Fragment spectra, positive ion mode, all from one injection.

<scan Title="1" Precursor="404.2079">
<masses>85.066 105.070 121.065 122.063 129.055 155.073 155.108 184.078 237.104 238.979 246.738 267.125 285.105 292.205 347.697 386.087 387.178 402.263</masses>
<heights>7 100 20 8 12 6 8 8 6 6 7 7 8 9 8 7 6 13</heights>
<annotation>"C5H9O+" "C8H9+" "C8H9O+" "" "" "" "" "" "" "" "" "C15H15N4O+ (loss of C8H11NO)" "" "" "" "" "" ""</annotation>
</scan>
C23H26N5O2+; most likely C23H25N5O2 as [M+H]+. No structure assigned. This scan alone may not settle the call. Confidence 0.81. Retention 4.0 min.

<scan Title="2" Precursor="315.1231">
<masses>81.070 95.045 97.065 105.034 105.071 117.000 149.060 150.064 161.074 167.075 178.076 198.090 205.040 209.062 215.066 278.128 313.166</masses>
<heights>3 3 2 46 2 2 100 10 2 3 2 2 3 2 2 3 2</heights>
<annotation>"" "" "" "C7H5O+ benzoyl" "" "" "C9H9O2+ (piece *CCOC(=O)c1ccccc1)" "" "" "" "" "" "" "" "" "" ""</annotation>
</scan>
[M+H]+ of C18H18O5, probably Diethylene glycol dibenzoate, O=C(OCCOCCOC(=O)c1ccccc1)c1ccccc1. This scan alone may not settle the call. Confidence 0.87. Retention 4.0 min.
Possible structures for C18H18O5 [M+H]+ (probability): Diethylene glycol dibenzoate, O=C(OCCOCCOC(=O)c1ccccc1)c1ccccc1, p=0.87; something else, p=0.13

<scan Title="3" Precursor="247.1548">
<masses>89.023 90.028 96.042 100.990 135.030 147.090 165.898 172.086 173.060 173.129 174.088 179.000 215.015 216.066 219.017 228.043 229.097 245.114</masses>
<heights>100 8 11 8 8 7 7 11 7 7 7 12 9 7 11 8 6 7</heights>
<annotation>"C3H5O3+ (loss of C9H18O2)" "" "" "" "C4H7O5+ (loss of C8H16)" "" "" "" "" "" "" "" "" "" "" "" "" ""</annotation>
</scan>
C12H23O5+; most likely C12H22O5 as [M+H]+. No structure assigned. This scan alone may not settle the call. Confidence 0.78. Retention 4.1 min.
Possible structures for C12H22O5 [M+H]+ (probability): butyl 2-(2-butoxy-2-oxoethoxy)acetate, CCCCOC(=O)COCC(=O)OCCCC, p=0.11; dibutyl (s)-malate, CCCCOC(=O)CC(O)C(=O)OCCCC, p=0.10; something else, p=0.79

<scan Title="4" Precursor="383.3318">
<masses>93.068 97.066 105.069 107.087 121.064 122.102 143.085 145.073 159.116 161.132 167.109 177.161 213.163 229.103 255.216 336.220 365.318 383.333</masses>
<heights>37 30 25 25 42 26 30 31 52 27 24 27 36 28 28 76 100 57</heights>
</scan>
Small ions: 161.132 C12H17+, 143.085 C11H11+. No confident formula. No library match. Retention 4.1 min.

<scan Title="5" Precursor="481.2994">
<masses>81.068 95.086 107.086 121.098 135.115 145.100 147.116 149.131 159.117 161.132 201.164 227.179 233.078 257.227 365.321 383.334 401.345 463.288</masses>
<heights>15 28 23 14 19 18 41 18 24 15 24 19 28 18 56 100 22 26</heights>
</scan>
Composition C27H45O5S+; not identified further. This scan alone may not settle the call. Retention 4.1 min.

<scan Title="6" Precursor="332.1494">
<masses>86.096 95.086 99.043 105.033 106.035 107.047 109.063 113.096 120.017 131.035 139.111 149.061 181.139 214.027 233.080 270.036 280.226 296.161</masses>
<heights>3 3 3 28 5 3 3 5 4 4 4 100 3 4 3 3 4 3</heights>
<annotation>"" "" "" "C7H5O+" "" "" "" "C7H13O+" "" "" "" "C9H9O2+ (loss of C9H13NO3)" "" "" "" "" "" ""</annotation>
</scan>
Tentative composition C18H22NO5+. Confidence 0.80. Retention 4.1 min.

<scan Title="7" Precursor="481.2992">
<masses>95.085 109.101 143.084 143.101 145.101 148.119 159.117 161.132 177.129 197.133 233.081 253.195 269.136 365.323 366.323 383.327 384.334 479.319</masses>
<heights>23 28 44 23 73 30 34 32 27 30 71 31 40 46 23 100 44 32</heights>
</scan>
Composition C27H45O5S+; not identified further. This scan alone may not settle the call. Retention 4.1 min.

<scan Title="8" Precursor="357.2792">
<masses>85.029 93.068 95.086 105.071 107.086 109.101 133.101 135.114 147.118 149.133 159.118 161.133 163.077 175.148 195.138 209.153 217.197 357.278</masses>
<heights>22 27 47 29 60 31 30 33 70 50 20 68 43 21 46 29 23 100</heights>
<annotation>"C4H5O2+" "" "C7H11+" "C8H9+" "C8H11+" "C8H13+" "C10H13+" "" "" "C11H17+" "C12H15+ (loss of C12H22O2)" "C12H17+ (loss of C12H20O2)" "" "C13H19+ (loss of C11H18O2)" "C12H19O2+ (loss of C12H18)" "C13H21O2+ (loss of C11H16)" "" "C24H37O2+ precursor"</annotation>
</scan>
Composition C24H37O2+; not identified further. Class: Steroids and steroid derivatives. Confidence 0.99. Retention 4.1 min.

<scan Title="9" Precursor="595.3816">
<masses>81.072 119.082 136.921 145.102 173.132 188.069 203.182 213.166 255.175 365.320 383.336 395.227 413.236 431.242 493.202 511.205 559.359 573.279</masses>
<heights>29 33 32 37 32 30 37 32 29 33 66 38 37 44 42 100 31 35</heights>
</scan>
Tentative composition C31H56NaO9+. The call may need more than this one scan. Retention 4.1 min.

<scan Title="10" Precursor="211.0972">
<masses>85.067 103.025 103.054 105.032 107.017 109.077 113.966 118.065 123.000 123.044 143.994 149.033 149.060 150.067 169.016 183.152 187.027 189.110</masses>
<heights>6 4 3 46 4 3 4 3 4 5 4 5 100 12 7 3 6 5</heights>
<annotation>"" "" "" "" "" "" "" "" "" "C7H7O2+ (piece *OC(=O)c1ccccc1)" "" "" "C9H9O2+ (piece *CCOC(=O)c1ccccc1)" "C9H10O2+•" "" "" "" ""</annotation>
</scan>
[M+H]+ of C11H14O4, probably 2-(2-Hydroxyethoxy)ethyl benzoate, O=C(OCCOCCO)c1ccccc1. Class: Benzene and substituted derivatives. This scan alone may not settle the call. Confidence 0.77. Retention 4.1 min.
Possible structures for C11H14O4 [M+H]+ (probability): 2-(2-Hydroxyethoxy)ethyl benzoate, O=C(OCCOCCO)c1ccccc1, p=0.77; something else, p=0.23

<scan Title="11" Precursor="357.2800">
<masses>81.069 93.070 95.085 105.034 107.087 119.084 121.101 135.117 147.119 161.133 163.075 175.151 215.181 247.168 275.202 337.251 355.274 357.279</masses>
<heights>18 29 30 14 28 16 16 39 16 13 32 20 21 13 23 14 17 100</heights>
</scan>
Small ions: 161.133 C12H17+, 135.117 C10H15+, 121.101 C9H13+, 93.070 C7H9+. No confident formula. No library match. Retention 4.2 min.

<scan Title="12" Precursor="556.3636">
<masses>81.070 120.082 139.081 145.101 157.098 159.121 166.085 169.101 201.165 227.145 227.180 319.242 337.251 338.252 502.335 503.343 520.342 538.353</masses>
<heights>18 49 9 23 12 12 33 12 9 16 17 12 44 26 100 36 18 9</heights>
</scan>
Composition C33H50NO6+; not identified further. This scan alone may not settle the call. Retention 4.2 min.

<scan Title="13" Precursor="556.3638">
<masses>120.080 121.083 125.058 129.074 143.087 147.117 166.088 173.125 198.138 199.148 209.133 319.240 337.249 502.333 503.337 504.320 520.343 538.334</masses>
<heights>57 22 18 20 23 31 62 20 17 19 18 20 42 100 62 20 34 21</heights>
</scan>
[M+H]+ of C33H49NO6; a weak lead is Phe-CA, CC(CCC(=O)NC(Cc1ccccc1)C(=O)O)C1CCC2C3C(O)CC4CC(O)CCC4(C)C3CC(O)C12C or something close to it. Retention 4.2 min.

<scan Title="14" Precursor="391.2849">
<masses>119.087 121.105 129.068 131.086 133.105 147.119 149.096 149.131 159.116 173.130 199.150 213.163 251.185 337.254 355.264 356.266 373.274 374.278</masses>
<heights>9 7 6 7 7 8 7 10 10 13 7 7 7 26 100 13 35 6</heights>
<annotation>"" "" "" "C10H11+" "" "" "C10H13O+" "" "C12H15+" "" "" "C16H21+ (loss of C8H18O4)" "" "" "C24H35O2+ (loss of 2 H2O)" "" "C24H37O3+ (loss of H2O)" ""</annotation>
</scan>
Composition C24H39O4+; not identified further. This scan alone may not settle the call. Confidence 0.97. Retention 4.2 min.

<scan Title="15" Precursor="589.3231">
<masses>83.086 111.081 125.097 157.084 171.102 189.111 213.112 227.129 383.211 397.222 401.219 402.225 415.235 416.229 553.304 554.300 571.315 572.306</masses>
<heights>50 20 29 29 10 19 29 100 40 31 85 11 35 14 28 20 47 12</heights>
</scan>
Composition C29H49O12+; not identified further. This scan alone may not settle the call. Retention 4.2 min.

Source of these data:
Source: Homo sapiens
Mass spectrometer: maXis
Recent antibiotic use: <1 month
Clinical group: rotavirus vaccine non-responder
Extract: ethanol extraction
Material: stool
Title: CMI - UVA Fecal Metabolomics 10.11.2018
Repository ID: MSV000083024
